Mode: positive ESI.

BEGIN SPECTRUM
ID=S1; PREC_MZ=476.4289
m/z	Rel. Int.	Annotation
71.0875	3.8
85.1024	3.8
95.0860	4.0
121.0997	3.2
135.1171	3.4
331.3365	6.2	C24H43+
349.3443	18.3	C24H45O+
367.3597	5.4	C24H47O2+
423.3812	10.8	C27H51O3+ loss of 2 H2O + NH3
441.3909	100.0	C27H53O4+ loss of H2O + NH3
END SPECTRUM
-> Probably MG 24:0;O, C27H54O5, as [M+NH4]+. Estimated probability 0.75. Retention time: 9.1 min.

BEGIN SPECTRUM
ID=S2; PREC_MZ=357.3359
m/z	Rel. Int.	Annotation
69.0725	97.7
71.0874	73.9
79.0561	67.7
81.0723	79.0
93.0725	84.7
95.0861	66.2	C7H11+
97.1022	98.0	C7H13+
121.1019	92.8	C9H13+
135.1168	100.0	C10H15+
191.1795	66.7	C14H23+
END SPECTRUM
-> C22H45O3+; most likely C22H44O3 as [M+H]+. No structure assigned. Class: Fatty Acyls. A better scan would help confirm this. Estimated probability 0.88. Retention time: 9.0 min.
Candidates for C22H44O3 [M+H]+, with the chance of each: 22-hydroxydocosanoate, O=C(O)CCCCCCCCCCCCCCCCCCCCCO 0.25 | 9-hydroxydocosanoic acid, CCCCCCCCCCCCCC(O)CCCCCCCC(=O)O 0.03 | something else 0.72

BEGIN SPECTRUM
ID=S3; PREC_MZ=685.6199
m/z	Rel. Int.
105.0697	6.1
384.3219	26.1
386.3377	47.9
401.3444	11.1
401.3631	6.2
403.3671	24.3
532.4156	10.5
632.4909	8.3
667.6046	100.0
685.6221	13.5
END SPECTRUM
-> Ion formula probably C44H81N2O3+. A better scan would help confirm this. Retention time: 9.1 min.

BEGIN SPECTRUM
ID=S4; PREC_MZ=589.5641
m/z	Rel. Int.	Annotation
81.0705	9.5	C6H9+
95.0859	11.2	C7H11+
97.1012	9.1	C7H13+
109.1010	8.3	C8H13+
247.2418	16.2	C18H31+
265.2510	19.4	C18H33O+
273.2570	13.4	C20H33+
282.2778	100.0	C18H36NO+
291.2672	56.0	C20H35O+
308.2942	50.2	C20H38NO+
END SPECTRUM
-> Ion formula probably C38H73N2O2+. Estimated probability 0.71. Retention time: 9.0 min.

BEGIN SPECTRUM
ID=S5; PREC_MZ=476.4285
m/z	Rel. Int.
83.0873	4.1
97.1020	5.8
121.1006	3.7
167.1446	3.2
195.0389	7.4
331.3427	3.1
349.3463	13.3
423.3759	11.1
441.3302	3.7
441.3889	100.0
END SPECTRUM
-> Ion formula probably C27H58NO5+. Another ion of the same compound would help confirm this. Retention time: 9.1 min.

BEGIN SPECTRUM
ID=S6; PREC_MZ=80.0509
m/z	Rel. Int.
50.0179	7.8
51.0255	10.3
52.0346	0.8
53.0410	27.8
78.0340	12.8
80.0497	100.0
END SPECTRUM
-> Composition C5H6N+; not identified further. Retention time: 9.1 min.

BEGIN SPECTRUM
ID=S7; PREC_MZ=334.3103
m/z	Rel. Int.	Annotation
67.0554	58.9	C5H7+
81.0721	100.0
83.0857	26.6	C6H11+
91.0542	17.0	C7H7+
95.0875	77.5
107.0841	48.5	C8H11+
109.1029	71.4
121.1016	25.1	C9H13+
123.1170	21.1	C9H15+
317.2845	99.2	C22H37O+ loss of NH3
END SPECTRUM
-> Composition C22H40NO+; not identified further. Estimated probability 1.00. Retention time: 9.0 min.

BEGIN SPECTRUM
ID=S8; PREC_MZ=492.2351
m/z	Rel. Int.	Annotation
105.0698	15.5	C8H9+
107.0490	23.5	C7H7O+
133.0655	29.3	C9H9O+
145.0643	18.6	C10H9O+
147.0806	14.3	C10H11O+
159.0833	10.5
163.0753	33.4	C10H11O2+
189.0916	10.8	C12H13O2+
251.1035	11.6
492.2340	100.0	C29H34NO6+ precursor
END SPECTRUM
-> C29H34NO6+; most likely C29H30O6 as [M+NH4]+. No structure assigned. Estimated probability 0.94. Retention time: 9.1 min.
Candidates for C29H30O6 [M+NH4]+, with the chance of each: c1ccc(OCC2CO2)c(Cc2cccc(Cc3ccccc3OCC3CO3)c2OCC2CO2)c1 0.09 | CC(c1ccc(OCC2CO2)cc1)(c1ccc(OCC2CO2)cc1)c1ccc(OCC2CO2)cc1 0.06 | c1cc(OCC2CO2)ccc1Cc1ccc(Cc2ccc(OCC3CO3)cc2)c(OCC2CO2)c1 0.04 | something else 0.81

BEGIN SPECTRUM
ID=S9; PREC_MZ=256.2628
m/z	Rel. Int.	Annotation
41.0421	2.9
43.0582	5.2
57.0726	5.5
69.0720	3.1
71.0889	3.3
74.0622	2.4
88.0761	15.1	C4H10NO+
102.0916	10.2	C5H12NO+
121.1014	3.6	C9H13+
256.2645	100.0	C16H34NO+ precursor
END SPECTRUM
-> C16H34NO+; most likely C16H33NO as [M+H]+. No structure assigned. A better scan would help confirm this. Estimated probability 0.77. Retention time: 9.1 min.
Candidates for C16H33NO [M+H]+, with the chance of each: Palmitamide, CCCCCCCCCCCCCCCC(N)=O 0.31 | 2-[[(Z)-dodec-6-enyl]-ethylamino]ethanol, CCCCCC=CCCCCCN(CC)CCO 0.03 | something else 0.66

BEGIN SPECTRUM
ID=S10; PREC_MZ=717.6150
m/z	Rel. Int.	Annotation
384.3216	35.0
399.3338	19.2
400.3266	8.8
401.3511	25.6	C26H45N2O+
417.3481	23.1	C26H45N2O2+
663.5767	40.1	C44H75N2O2+ loss of 3 H2O
665.6077	16.9
681.5883	100.0	C44H77N2O3+ loss of 2 H2O
699.5946	28.1
717.6105	30.8	C44H81N2O5+ precursor
END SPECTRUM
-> C44H81N2O5+; most likely C44H80N2O5 as [M+H]+. No structure assigned. Estimated probability 0.72. Retention time: 9.0 min.

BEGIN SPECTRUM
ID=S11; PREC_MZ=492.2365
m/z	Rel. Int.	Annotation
105.0707	18.4	C8H9+
107.0512	31.1
121.0638	19.2	C8H9O+
133.0644	44.4	C9H9O+
145.0646	30.4	C10H9O+
147.0792	15.0	C10H11O+
159.0793	13.7	C11H11O+
163.0742	73.9	C10H11O2+
325.1399	13.5
492.2339	100.0	C29H34NO6+ precursor
END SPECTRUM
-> C29H34NO6+; most likely C29H30O6 as [M+NH4]+. No structure assigned. Estimated probability 0.94. Retention time: 9.1 min.
Candidates for C29H30O6 [M+NH4]+, with the chance of each: c1ccc(OCC2CO2)c(Cc2cccc(Cc3ccccc3OCC3CO3)c2OCC2CO2)c1 0.09 | CC(c1ccc(OCC2CO2)cc1)(c1ccc(OCC2CO2)cc1)c1ccc(OCC2CO2)cc1 0.06 | c1cc(OCC2CO2)ccc1Cc1ccc(Cc2ccc(OCC3CO3)cc2)c(OCC2CO2)c1 0.04 | something else 0.81

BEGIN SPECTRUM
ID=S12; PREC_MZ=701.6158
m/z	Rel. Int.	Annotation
355.2953	6.3	C20H39N2O3+
384.3263	46.7	C26H42NO+
401.3509	34.1	C26H45N2O+
665.5958	100.0	C44H77N2O2+ loss of 2 H2O
683.6021	20.8
701.6143	42.4	C44H81N2O4+ precursor
END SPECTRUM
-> Tentatively CCCCCCC(O)CCCCCCCCCCC(=O)NCc1cccc(CNC(=O)CCCCCCCCCCC(O)CCCCCC)c1 or a related isomer (C44H80N2O4, [M+H]+). Estimated probability 0.55. Retention time: 9.1 min.
Candidates for C44H80N2O4 [M+H]+, with the chance of each: CCCCCCC(O)CCCCCCCCCCC(=O)NCc1cccc(CNC(=O)CCCCCCCCCCC(O)CCCCCC)c1 0.55 | CCCCCCC(O)CCCCCCCCCCC(=O)NCc1ccc(CNC(=O)CCCCCCCCCCC(O)CCCCCC)cc1 0.05 | something else 0.40

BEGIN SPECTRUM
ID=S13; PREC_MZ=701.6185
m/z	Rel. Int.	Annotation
355.3018	4.1	C25H39O+
381.3889	5.7
384.3265	44.9	C26H42NO+
401.3513	31.6	C26H45N2O+
665.5970	100.0	C44H77N2O2+ loss of 2 H2O
683.6108	17.2	C44H79N2O3+ loss of H2O
701.6160	20.7	C44H81N2O4+ precursor
END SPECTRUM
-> Tentatively CCCCCCC(O)CCCCCCCCCCC(=O)NCc1cccc(CNC(=O)CCCCCCCCCCC(O)CCCCCC)c1 or a related isomer (C44H80N2O4, [M+H]+). Estimated probability 0.55. Retention time: 9.0 min.
Candidates for C44H80N2O4 [M+H]+, with the chance of each: CCCCCCC(O)CCCCCCCCCCC(=O)NCc1cccc(CNC(=O)CCCCCCCCCCC(O)CCCCCC)c1 0.55 | CCCCCCC(O)CCCCCCCCCCC(=O)NCc1ccc(CNC(=O)CCCCCCCCCCC(O)CCCCCC)cc1 0.05 | something else 0.40

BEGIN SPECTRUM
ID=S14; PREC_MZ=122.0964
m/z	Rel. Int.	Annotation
53.0418	5.7
77.0399	26.9	C6H5+ loss of C2H7N
79.0562	36.5
80.0501	3.7	C5H6N+ loss of C3H6
81.0711	4.4	C6H9+ loss of C2H3N
92.0511	5.3	C6H6N+ loss of C2H6
106.0661	29.7	C7H8N+ loss of CH4
107.0737	13.9
120.0815	10.2
122.0970	100.0	C8H12N+ precursor
END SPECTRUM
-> C8H12N+; most likely C8H11N as [M+H]+. No structure assigned. Estimated probability 0.99. Retention time: 9.1 min.
Candidates for C8H11N [M+H]+, with the chance of each: 2,4,6-Trimethylpyridine, Cc1cc(C)nc(C)c1 0.15 | 2,3,6-trimethylpyridine, Cc1ccc(C)c(C)n1 0.06 | 2,3,5-Trimethylpyridine, Cc1cnc(C)c(C)c1 0.04 | something else 0.75

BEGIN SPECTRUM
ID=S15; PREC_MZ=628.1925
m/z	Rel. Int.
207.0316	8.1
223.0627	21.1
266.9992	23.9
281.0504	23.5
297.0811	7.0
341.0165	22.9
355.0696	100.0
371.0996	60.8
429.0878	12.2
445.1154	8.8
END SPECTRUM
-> Unassigned. Retention time: 9.1 min.

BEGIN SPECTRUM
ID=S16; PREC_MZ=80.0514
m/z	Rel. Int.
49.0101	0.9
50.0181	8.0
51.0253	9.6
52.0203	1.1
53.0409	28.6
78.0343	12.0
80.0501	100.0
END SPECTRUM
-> Composition C5H6N+; not identified further. Retention time: 9.1 min.

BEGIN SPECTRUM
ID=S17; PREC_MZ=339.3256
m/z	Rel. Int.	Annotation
55.0569	44.9
69.0716	61.8
71.0884	46.1
83.0866	46.3	C6H11+
95.0852	57.1	C7H11+
97.1014	34.6	C7H13+
107.0869	48.8	C8H11+
135.1174	100.0	C10H15+
303.3130	88.9
321.3184	84.4	C22H41O+ loss of H2O
END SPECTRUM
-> C22H43O2+; most likely C22H42O2 as [M+H]+. No structure assigned. Estimated probability 0.75. Retention time: 9.0 min.

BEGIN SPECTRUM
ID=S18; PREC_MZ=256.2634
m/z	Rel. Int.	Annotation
43.0559	3.8
57.0713	5.8	C4H9+
71.0856	6.5	C5H11+
88.0758	12.3	C4H10NO+
102.0904	10.7	C5H12NO+
116.1078	5.9	C6H14NO+
130.1210	4.4
158.1546	4.9	C9H20NO+ loss of C7H14
172.1655	3.4
256.2610	100.0	C16H34NO+ precursor
END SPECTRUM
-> [M+H]+ of C16H33NO; probably Palmitamide, CCCCCCCCCCCCCCCC(N)=O or a near isomer. Estimated probability 0.84. Retention time: 9.1 min.
Candidates for C16H33NO [M+H]+, with the chance of each: Palmitamide, CCCCCCCCCCCCCCCC(N)=O 0.84 | something else 0.16

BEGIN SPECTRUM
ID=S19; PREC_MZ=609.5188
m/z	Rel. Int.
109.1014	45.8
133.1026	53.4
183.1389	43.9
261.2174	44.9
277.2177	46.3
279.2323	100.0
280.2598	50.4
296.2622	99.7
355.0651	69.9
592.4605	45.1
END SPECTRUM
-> Fragments with one fitting formula: 109.1014 C8H13+. Retention time: 9.0 min.

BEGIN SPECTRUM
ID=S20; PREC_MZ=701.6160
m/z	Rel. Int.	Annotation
355.2978	6.0
384.3255	38.1	C26H42NO+
401.3508	28.1	C26H45N2O+
665.5946	100.0	C44H77N2O2+ loss of 2 H2O
666.5935	3.5
683.6105	19.9	C44H79N2O3+ loss of H2O
701.6136	48.8	C44H81N2O4+ precursor
END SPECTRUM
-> Tentatively CCCCCCC(O)CCCCCCCCCCC(=O)NCc1cccc(CNC(=O)CCCCCCCCCCC(O)CCCCCC)c1 or a related isomer (C44H80N2O4, [M+H]+). Estimated probability 0.55. Retention time: 9.1 min.
Candidates for C44H80N2O4 [M+H]+, with the chance of each: CCCCCCC(O)CCCCCCCCCCC(=O)NCc1cccc(CNC(=O)CCCCCCCCCCC(O)CCCCCC)c1 0.55 | CCCCCCC(O)CCCCCCCCCCC(=O)NCc1ccc(CNC(=O)CCCCCCCCCCC(O)CCCCCC)cc1 0.05 | something else 0.40

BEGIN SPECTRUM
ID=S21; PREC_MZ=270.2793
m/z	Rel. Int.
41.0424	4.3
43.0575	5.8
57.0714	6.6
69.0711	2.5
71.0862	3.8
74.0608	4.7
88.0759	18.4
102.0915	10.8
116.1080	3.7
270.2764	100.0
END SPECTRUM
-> Candidate ion formulas, none certain: C17H36NO+ (score 0.76, explains 68%). Top candidate: [M+H]+ of C17H35NO. Assuming C17H36NO+: fragment formulas: 116.1080 C6H14NO+, 102.0915 C5H12NO+, 88.0759 C4H10NO+, 74.0608 C3H8NO+, 71.0862 C5H11+, 69.0711 C5H9+, 57.0714 C4H9+. Retention time: 9.0 min.

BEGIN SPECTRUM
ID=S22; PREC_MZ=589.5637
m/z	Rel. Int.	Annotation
81.0707	9.0	C6H9+
83.0865	8.5	C6H11+
95.0857	12.8	C7H11+
109.1008	8.2	C8H13+
247.2407	17.1	C18H31+
265.2537	15.8	C18H33O+
273.2567	18.2	C20H33+
282.2790	100.0	C18H36NO+
291.2678	57.8	C20H35O+
308.2953	56.8	C20H38NO+
END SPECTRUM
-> C38H73N2O2+; most likely C38H72N2O2 as [M+H]+. No structure assigned. Estimated probability 0.71. Retention time: 9.0 min.

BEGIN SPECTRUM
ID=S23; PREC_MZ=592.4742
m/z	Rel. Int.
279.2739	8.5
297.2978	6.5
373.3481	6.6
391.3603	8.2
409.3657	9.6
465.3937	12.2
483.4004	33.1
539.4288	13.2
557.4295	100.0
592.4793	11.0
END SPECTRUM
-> Ion formula probably C32H66NO8+. A better scan would help confirm this. Retention time: 9.1 min.

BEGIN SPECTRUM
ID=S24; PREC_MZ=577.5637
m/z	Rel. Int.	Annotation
69.0731	8.7
95.0863	7.8	C7H11+
109.1018	8.3	C8H13+
111.1170	10.2	C8H15+
247.2351	10.8
261.2533	13.8	C14H33N2O2+
279.2726	23.9
282.2776	58.4	C18H36NO+
296.2937	100.0	C19H38NO+
379.3887	13.8
END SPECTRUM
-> Ion formula probably C37H73N2O2+. Estimated probability 0.54. Retention time: 9.0 min.

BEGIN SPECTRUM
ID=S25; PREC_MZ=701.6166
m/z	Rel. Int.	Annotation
355.2999	4.5	C25H39O+
384.3271	52.8	C26H42NO+
401.3531	41.6	C26H45N2O+
665.5948	100.0	C44H77N2O2+ loss of 2 H2O
683.6072	16.1	C44H79N2O3+ loss of H2O
701.6177	16.9	C44H81N2O4+ precursor
END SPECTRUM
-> Tentatively CCCCCCC(O)CCCCCCCCCCC(=O)NCc1cccc(CNC(=O)CCCCCCCCCCC(O)CCCCCC)c1 or a related isomer (C44H80N2O4, [M+H]+). Estimated probability 0.55. Retention time: 9.0 min.
Candidates for C44H80N2O4 [M+H]+, with the chance of each: CCCCCCC(O)CCCCCCCCCCC(=O)NCc1cccc(CNC(=O)CCCCCCCCCCC(O)CCCCCC)c1 0.55 | CCCCCCC(O)CCCCCCCCCCC(=O)NCc1ccc(CNC(=O)CCCCCCCCCCC(O)CCCCCC)cc1 0.05 | something else 0.40

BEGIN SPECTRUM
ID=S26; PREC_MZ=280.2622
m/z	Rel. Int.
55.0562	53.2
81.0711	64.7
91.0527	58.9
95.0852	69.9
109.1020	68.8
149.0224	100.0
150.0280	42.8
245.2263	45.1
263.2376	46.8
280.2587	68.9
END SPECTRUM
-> Mass differences fit NH3 to 263.2376, H2O + NH3 to 245.2263. Fragments with one fitting formula: 109.1020 C8H13+, 81.0711 C6H9+. Retention time: 9.1 min.

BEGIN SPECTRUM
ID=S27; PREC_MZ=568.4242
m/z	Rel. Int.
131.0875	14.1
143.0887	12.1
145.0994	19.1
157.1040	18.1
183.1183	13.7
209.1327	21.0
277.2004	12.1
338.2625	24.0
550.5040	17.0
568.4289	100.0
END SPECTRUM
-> No annotation. Retention time: 9.1 min.

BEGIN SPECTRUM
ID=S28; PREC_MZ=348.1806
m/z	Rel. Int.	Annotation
91.0556	7.1	C7H7+
103.0521	4.6
105.0705	39.1	C8H9+
107.0494	33.6	C7H7O+
121.0659	20.7	C8H9O+
133.0656	100.0	C9H9O+
145.0643	12.4	C10H9O+
163.0766	33.6	C10H11O2+
181.0786	7.7
181.0927	9.2
END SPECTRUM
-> C19H26NO5+; most likely C19H22O5 as [M+NH4]+. No structure assigned. Estimated probability 0.73. Retention time: 9.0 min.
Candidates for C19H22O5 [M+NH4]+, with the chance of each: OCC(O)COc1ccc(Cc2ccc(OCC3CO3)cc2)cc1 0.13 | OCC(O)COc1ccccc1Cc1ccccc1OCC1CO1 0.06 | OCC(O)COc1ccccc1Cc1ccc(OCC2CO2)cc1 0.05 | something else 0.76

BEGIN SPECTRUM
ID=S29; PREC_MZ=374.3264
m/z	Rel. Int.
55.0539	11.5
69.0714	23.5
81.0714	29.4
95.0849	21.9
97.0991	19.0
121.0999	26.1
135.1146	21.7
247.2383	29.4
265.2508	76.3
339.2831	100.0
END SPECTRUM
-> Composition C21H44NO4+; not identified further. Much of the strong signal is not assigned to this ion. Retention time: 9.0 min.

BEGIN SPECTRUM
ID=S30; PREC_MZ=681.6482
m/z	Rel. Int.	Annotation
83.0855	15.2	C6H11+
109.1022	11.7	C8H13+
247.2439	15.1	C18H31+
248.2484	13.1
266.2550	16.2
282.2796	24.1	C18H36NO+
283.2821	36.5
381.3781	29.8
645.6271	100.0	C42H81N2O2+ loss of 2 H2O
663.6452	24.8	C42H83N2O3+ loss of H2O
END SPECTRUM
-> C42H85N2O4+; most likely C42H84N2O4 as [M+H]+. No structure assigned. Class: Fatty Acyls. A better scan would help confirm this. Estimated probability 0.86. Retention time: 9.0 min.
Candidates for C42H84N2O4 [M+H]+, with the chance of each: CCCCCCC(O)CCCCCCCCCCC(=O)NCCCCCCNC(=O)CCCCCCCCCCC(O)CCCCCC 0.30 | CCCCCCCCC(O)CCCCCCCCC(=O)NCCCCCCNC(=O)CCCCCCCCC(O)CCCCCCCC 0.04 | something else 0.66

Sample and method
Source given for the study: unidentified soil organisms
Acquired on: TripleTOF 5600
Material: soil
Method: positive mode, TripleTOF 5600
Title: Nitrogen deposition soil samples
MassIVE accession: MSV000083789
